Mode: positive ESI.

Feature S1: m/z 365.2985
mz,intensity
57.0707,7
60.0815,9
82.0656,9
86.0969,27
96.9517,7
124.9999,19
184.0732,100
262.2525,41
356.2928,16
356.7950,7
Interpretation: By mass alone: 86.0969 C5H12N+, 82.0656 C5H8N+, 60.0815 C3H10N+. Eluted at 838 s.

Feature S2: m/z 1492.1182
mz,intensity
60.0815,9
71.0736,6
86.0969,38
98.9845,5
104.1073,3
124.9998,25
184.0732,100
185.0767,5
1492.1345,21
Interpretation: By mass alone: 86.0969 C5H12N+, 60.0815 C3H10N+. Eluted at 859 s.

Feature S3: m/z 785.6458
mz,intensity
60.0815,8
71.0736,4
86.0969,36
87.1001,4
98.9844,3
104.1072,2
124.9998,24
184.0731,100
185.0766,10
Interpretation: By mass alone: 86.0969 C5H12N+, 60.0815 C3H10N+. Eluted at 860 s.

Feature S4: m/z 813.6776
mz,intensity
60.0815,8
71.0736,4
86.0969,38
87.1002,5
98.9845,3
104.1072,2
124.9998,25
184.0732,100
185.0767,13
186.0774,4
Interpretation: By mass alone: 86.0969 C5H12N+, 60.0815 C3H10N+. Eluted at 862 s.

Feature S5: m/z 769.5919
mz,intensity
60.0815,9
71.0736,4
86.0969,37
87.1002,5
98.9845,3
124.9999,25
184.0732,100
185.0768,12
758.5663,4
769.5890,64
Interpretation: Likely the lipid PC O-36:4 (C44H82NO7P, [M+H]+). The selected precursor is its M+1 isotope peak. Eluted at 873 s.

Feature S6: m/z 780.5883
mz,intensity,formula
57.0707,10,C4H9+
60.0815,8,C3H10N+
67.0549,13,C5H7+
71.0736,10,
81.0704,12,C6H9+
86.0969,72,C5H12N+
95.0859,11,C7H11+
124.9998,25,C2H6O4P+
146.9816,53,
184.0731,100,C5H15NO4P+
Interpretation: C45H83NO7P+; most likely C45H82NO7P as [M+H]+. No structure assigned. Class: Glycerophospholipids. Eluted at 891 s.

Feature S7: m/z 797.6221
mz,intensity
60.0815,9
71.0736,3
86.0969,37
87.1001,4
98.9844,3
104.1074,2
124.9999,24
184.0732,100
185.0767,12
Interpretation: By mass alone: 86.0969 C5H12N+, 60.0815 C3H10N+. Eluted at 911 s.

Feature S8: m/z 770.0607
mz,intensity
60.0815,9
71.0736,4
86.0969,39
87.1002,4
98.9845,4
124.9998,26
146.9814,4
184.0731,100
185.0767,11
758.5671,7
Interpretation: By mass alone: 86.0969 C5H12N+, 60.0815 C3H10N+. Eluted at 920 s.

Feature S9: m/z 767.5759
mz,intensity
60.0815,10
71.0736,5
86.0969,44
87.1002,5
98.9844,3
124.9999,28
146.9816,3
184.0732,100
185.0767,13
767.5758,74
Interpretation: By mass alone: 86.0969 C5H12N+, 60.0815 C3H10N+. Eluted at 925 s.

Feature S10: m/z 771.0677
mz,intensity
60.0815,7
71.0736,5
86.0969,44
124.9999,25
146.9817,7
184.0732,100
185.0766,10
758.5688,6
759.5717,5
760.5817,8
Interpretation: By mass alone: 86.0969 C5H12N+, 60.0815 C3H10N+. Eluted at 927 s.

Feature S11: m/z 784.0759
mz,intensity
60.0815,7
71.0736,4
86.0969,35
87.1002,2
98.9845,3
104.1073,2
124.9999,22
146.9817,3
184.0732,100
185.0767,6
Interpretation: By mass alone: 86.0969 C5H12N+, 60.0815 C3H10N+. Eluted at 927 s.

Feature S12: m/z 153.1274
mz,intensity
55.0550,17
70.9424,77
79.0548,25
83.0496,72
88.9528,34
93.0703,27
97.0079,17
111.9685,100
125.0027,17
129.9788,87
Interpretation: Composition C10H17O+; not identified further. Some main peaks are unassigned, so the spectrum may be mixed. Eluted at 998 s.

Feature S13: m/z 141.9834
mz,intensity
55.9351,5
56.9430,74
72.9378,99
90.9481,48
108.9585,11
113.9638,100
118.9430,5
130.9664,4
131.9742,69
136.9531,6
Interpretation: Likely inorganic or metal-containing ion. Eluted at 1024 s.

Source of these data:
Sample origin: Homo sapiens
Study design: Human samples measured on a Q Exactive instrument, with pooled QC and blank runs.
Method: Q Exactive
Title: data grenoble-08-06-2020-blabla
